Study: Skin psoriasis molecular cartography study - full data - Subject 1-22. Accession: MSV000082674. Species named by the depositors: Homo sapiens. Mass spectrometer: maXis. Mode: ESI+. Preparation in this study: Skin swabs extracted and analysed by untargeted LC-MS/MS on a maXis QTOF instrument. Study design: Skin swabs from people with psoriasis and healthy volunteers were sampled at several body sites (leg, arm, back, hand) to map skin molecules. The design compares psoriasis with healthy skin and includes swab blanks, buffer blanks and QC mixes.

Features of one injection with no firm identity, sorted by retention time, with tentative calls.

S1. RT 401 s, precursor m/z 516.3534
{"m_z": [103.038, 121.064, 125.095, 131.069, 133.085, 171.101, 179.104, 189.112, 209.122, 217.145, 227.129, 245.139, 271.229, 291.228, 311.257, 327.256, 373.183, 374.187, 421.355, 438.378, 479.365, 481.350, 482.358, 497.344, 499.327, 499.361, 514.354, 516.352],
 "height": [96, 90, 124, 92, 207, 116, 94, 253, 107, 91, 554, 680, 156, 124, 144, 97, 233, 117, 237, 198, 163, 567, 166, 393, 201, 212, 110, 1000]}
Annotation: Mass differences fit NH3 to 499.327. Low-mass fragments fit 103.038 C4H7O3+. Candidate ion formulas, none certain: C26H51N3O5P+, score 0.19. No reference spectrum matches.

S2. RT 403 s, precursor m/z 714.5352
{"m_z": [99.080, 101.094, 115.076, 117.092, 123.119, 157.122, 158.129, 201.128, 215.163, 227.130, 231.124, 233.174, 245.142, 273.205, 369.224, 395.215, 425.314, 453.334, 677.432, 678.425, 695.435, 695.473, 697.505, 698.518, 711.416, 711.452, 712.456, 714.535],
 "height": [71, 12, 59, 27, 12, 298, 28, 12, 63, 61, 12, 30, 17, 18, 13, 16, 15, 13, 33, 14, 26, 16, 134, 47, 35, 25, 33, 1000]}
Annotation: Best ion formula, uncertain: C36H76NO12+. This ion alone may not settle the call. (p = 0.60).
Fragment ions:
  99.080 C6H11O+
  115.076 C6H11O2+
  157.122 C9H17O2+
  201.128 C14H17O+
  215.163 C12H23O3+
  227.130 C15H17NO+•
  233.174 C12H25O4+
  273.205 C15H29O4+
  369.224 C20H33O6+
  697.505 C36H73O12+
  714.535 C36H76NO12+ (precursor)

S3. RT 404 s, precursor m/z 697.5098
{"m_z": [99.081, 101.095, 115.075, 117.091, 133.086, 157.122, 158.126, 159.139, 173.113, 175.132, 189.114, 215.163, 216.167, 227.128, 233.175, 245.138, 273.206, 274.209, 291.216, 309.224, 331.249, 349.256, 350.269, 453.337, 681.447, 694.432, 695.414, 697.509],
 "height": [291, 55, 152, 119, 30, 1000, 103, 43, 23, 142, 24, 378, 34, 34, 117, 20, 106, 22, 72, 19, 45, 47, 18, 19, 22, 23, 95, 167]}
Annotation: Best ion formula, uncertain: C36H73O12+. (p = 0.71).
Chance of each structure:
  13% C=CCOCC(C)OCC(C)OCC(C)OCC(C)OCC(C)OCC(C)OCC(C)OCC(C)OCC(C)OCC(C)OCC(C)O as [M+H]+ (in silico)
  3% PPG (12), CC(O)COC(C)COC(C)COC(C)COC(C)COC(C)COC(C)COC(C)COC(C)COC(C)COC(C)COC(C)CO as [M+H-H2O]+
  3% C=CCOC(C)COC(C)COC(C)COC(C)COC(C)COC(C)COC(C)COC(C)COC(C)COC(C)COC(C)CO as [M+H]+ (in silico)
  81% something else
Fragment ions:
  99.081 C6H11O+
  101.095 C6H13O+
  115.075 C6H11O2+
  117.091 C6H13O2+
  157.122 C9H17O2+
  175.132 C9H19O3+
  215.163 C12H23O3+
  233.175 C12H25O4+
  273.206 C15H29O4+
  291.216 C15H31O5+
  331.249 C18H35O5+
  349.256 C18H37O6+
  697.509 C36H73O12+ (precursor)
